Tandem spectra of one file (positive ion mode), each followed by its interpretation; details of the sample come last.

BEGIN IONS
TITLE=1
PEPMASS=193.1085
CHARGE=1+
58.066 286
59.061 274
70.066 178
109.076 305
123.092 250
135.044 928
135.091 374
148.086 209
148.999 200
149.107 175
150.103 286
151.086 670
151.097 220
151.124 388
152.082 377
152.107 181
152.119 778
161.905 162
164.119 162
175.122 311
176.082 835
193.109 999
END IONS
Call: Ion formula probably C9H13N4O+. This ion alone may not settle the call. RT 484 s.
Peak formulas, by exact mass: m/z 58.066 C3H8N+; m/z 59.061 C2H7N2+; m/z 70.066 C4H8N+; m/z 109.076 C6H9N2+; m/z 123.092 C7H11N2+; m/z 135.091 C8H11N2+; m/z 148.086 C8H10N3+; m/z 150.103 C8H12N3+; m/z 151.086 C8H11N2O+; m/z 151.097 C7H11N4+; m/z 152.082 C7H10N3O+; m/z 176.082 C9H10N3O+; m/z 193.109 C9H13N4O+ precursor

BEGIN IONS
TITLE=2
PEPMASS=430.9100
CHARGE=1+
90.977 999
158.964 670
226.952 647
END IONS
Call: Reads as inorganic or metal-containing ion. RT 493 s.

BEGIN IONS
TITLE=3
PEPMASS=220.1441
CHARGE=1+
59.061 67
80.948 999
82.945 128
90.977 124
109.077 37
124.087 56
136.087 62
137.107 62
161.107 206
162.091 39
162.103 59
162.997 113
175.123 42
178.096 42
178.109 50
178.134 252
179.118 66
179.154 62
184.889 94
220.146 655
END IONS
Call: Ion formula probably C12H18N3O+. This ion alone may not settle the call. RT 491 s.

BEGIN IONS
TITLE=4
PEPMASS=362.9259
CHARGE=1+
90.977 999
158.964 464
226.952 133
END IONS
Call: Reads as salt cluster ion (C5H5O10Na6+). RT 492 s.

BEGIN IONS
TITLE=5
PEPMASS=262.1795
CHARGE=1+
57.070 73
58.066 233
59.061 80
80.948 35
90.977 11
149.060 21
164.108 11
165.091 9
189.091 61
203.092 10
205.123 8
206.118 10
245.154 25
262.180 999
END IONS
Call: Likely formula C16H23NO2 ([M+H]+, ion C16H24NO2+). A better scan would help confirm this. RT 490 s.
Peak formulas, by exact mass: m/z 57.070 C4H9+; m/z 58.066 C3H8N+; m/z 149.060 C9H9O2+; m/z 164.108 C10H14NO+; m/z 165.091 C10H13O2+; m/z 189.091 C12H13O2+; m/z 206.118 C12H16NO2+; m/z 245.154 C16H21O2+; m/z 262.180 C16H24NO2+ precursor

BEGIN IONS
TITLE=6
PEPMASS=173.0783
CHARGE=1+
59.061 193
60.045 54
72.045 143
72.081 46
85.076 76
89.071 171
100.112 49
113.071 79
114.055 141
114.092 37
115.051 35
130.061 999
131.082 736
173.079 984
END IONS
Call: Low-mass fragments fit 131.082 C5H11N2O2+, 114.055 C5H8NO2+, 113.071 C5H9N2O+. RT 482 s.

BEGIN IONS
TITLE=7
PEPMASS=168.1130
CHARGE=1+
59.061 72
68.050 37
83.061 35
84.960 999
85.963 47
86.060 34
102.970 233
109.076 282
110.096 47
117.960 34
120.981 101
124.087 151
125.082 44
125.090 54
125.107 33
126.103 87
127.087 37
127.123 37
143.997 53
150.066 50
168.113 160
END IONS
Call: Ion formula probably C8H14N3O+. A better scan would help confirm this. Some main peaks are unassigned, so the spectrum may be mixed. RT 493 s.

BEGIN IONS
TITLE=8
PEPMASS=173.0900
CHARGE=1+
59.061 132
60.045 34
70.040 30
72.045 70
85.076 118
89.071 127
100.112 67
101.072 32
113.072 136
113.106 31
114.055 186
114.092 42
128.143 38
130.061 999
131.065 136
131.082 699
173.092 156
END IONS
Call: Likely formula C7H12N2O3 ([M+H]+, ion C7H13N2O3+). RT 487 s.
Peak formulas, by exact mass: m/z 59.061 C2H7N2+; m/z 72.045 C3H6NO+; m/z 85.076 C4H9N2+; m/z 89.071 C3H9N2O+; m/z 113.072 C5H9N2O+; m/z 114.055 C5H8NO2+; m/z 114.092 C6H12NO+; m/z 131.082 C5H11N2O2+; m/z 173.092 C7H13N2O3+ precursor

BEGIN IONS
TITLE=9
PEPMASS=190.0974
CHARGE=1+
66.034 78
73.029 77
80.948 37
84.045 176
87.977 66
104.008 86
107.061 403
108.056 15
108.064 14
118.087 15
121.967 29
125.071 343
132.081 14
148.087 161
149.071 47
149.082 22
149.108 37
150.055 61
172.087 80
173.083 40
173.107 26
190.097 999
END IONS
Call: Likely formula C10H11N3O ([M+H]+, ion C10H12N3O+). A better scan would help confirm this. RT 490 s.
Candidates for C10H11N3O [M+H]+, with the chance of each: Cc1cc(C)n2c(=O)cc(C)nc2n1 (in silico) 0.17; something else 0.83
Peak formulas, by exact mass: m/z 66.034 C4H4N+; m/z 84.045 C4H6NO+; m/z 107.061 C6H7N2+; m/z 125.071 C6H9N2O+; m/z 148.087 C8H10N3+; m/z 149.071 C8H9N2O+; m/z 172.087 C10H10N3+; m/z 190.097 C10H12N3O+ precursor

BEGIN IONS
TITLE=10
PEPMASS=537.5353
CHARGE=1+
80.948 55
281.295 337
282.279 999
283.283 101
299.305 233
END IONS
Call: Tentatively N-[2-(hexadecanoylamino)ethyl]hexadecanamide, CCCCCCCCCCCCCCCC(=O)NCCNC(=O)CCCCCCCCCCCCCCC or a related isomer (C34H68N2O2, [M+H]+). Class: Fatty Acyls. RT 490 s.
Candidates for C34H68N2O2 [M+H]+, with the chance of each: N-[2-(hexadecanoylamino)ethyl]hexadecanamide, CCCCCCCCCCCCCCCC(=O)NCCNC(=O)CCCCCCCCCCCCCCC 0.68; something else 0.32
Peak formulas, by exact mass: m/z 281.295 C18H37N2+; m/z 282.279 C18H36NO+; m/z 299.305 C18H39N2O+

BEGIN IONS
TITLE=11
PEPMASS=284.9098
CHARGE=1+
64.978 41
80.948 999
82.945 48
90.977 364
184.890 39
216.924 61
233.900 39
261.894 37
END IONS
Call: Reads as inorganic or metal-containing ion. RT 489 s.

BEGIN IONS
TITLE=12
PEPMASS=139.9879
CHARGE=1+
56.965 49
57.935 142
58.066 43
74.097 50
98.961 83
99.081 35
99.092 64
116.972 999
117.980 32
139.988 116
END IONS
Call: Reads as nickel adduct ion (NiC4H6N2+). RT 494 s.

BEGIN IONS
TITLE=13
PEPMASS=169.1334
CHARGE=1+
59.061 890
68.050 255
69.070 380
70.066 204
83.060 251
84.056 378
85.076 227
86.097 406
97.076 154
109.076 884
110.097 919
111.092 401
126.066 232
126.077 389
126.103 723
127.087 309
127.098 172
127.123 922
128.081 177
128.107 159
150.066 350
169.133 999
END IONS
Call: Likely formula C9H16N2O ([M+H]+, ion C9H17N2O+). RT 491 s.
Peak formulas, by exact mass: m/z 59.061 C2H7N2+; m/z 68.050 C4H6N+; m/z 69.070 C5H9+; m/z 70.066 C4H8N+; m/z 83.060 C4H7N2+; m/z 85.076 C4H9N2+; m/z 86.097 C5H12N+; m/z 97.076 C5H9N2+; m/z 109.076 C6H9N2+; m/z 110.097 C7H12N+; m/z 111.092 C6H11N2+; m/z 127.087 C6H11N2O+; m/z 127.123 C7H15N2+; m/z 128.107 C7H14NO+; m/z 169.133 C9H17N2O+ precursor

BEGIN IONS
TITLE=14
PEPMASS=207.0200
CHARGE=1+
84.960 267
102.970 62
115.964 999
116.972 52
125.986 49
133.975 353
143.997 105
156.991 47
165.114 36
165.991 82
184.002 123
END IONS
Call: Reads as inorganic or metal-containing ion. RT 495 s.

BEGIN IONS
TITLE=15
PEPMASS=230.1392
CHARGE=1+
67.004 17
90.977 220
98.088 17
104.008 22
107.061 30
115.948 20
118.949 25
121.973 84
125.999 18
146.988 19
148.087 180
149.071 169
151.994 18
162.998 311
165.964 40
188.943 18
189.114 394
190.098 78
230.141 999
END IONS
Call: Ion formula probably C12H16N5+. A better scan would help confirm this. RT 485 s.

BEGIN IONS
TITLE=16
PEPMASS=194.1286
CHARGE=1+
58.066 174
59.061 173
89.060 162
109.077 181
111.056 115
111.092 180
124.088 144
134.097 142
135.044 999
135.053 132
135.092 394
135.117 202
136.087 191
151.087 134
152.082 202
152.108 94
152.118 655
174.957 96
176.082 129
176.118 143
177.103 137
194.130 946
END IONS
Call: Likely formula C10H15N3O ([M+H]+, ion C10H16N3O+). A better scan would help confirm this. RT 485 s.
Peak formulas, by exact mass: m/z 58.066 C3H8N+; m/z 59.061 C2H7N2+; m/z 109.077 C6H9N2+; m/z 111.056 C5H7N2O+; m/z 111.092 C6H11N2+; m/z 124.088 C6H10N3+; m/z 134.097 C9H12N+; m/z 135.092 C8H11N2+; m/z 136.087 C7H10N3+; m/z 151.087 C8H11N2O+; m/z 152.082 C7H10N3O+; m/z 152.108 C9H14NO+; m/z 152.118 C8H14N3+; m/z 176.118 C10H14N3+; m/z 177.103 C10H13N2O+; m/z 194.130 C10H16N3O+ precursor

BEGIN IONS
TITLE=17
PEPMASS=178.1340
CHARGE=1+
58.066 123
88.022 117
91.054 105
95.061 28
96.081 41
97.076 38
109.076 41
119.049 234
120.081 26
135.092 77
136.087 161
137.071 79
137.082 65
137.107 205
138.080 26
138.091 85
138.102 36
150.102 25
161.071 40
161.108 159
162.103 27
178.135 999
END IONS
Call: Ion formula probably C10H16N3+. This ion alone may not settle the call. RT 489 s.
Peak formulas, by exact mass: m/z 58.066 C3H8N+; m/z 91.054 C7H7+; m/z 95.061 C5H7N2+; m/z 96.081 C6H10N+; m/z 97.076 C5H9N2+; m/z 109.076 C6H9N2+; m/z 120.081 C8H10N+; m/z 135.092 C8H11N2+; m/z 136.087 C7H10N3+; m/z 137.107 C8H13N2+; m/z 138.102 C7H12N3+; m/z 150.102 C8H12N3+; m/z 161.108 C10H13N2+; m/z 162.103 C9H12N3+; m/z 178.135 C10H16N3+ precursor

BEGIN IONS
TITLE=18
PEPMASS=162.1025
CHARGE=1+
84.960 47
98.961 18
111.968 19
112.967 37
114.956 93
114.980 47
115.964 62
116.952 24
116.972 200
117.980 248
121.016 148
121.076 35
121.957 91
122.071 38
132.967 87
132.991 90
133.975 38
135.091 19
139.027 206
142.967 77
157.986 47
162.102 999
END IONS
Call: Ion formula probably C9H12N3+. A better scan would help confirm this. RT 494 s.

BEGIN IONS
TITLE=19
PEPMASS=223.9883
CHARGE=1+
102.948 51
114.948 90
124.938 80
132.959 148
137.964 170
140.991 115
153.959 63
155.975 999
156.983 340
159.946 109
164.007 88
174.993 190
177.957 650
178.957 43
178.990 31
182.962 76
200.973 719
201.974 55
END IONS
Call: Reads as inorganic or metal-containing ion. RT 493 s.

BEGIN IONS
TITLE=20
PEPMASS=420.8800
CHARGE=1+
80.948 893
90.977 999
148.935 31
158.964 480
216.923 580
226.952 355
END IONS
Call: Reads as inorganic or metal-containing ion. RT 492 s.

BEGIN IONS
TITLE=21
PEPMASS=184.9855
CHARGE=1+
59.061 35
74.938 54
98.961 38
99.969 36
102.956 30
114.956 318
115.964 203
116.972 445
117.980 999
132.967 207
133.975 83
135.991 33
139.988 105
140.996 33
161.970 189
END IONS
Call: Reads as inorganic or metal-containing ion. RT 488 s.

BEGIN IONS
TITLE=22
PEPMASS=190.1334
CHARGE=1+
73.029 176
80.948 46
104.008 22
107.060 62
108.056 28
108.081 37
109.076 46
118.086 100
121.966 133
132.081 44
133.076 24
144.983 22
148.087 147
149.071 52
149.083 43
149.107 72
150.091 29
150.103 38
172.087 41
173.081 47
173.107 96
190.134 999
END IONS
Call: Ion formula probably C11H16N3+. The call may need more than this one scan. RT 493 s.

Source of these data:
Source given for the study: environmental samples
Mass spectrometer: Q Exactive
Preparation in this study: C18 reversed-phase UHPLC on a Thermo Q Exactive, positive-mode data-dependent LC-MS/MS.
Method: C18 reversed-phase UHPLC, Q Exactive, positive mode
Title: EMP 500 Metabolomics
Tags: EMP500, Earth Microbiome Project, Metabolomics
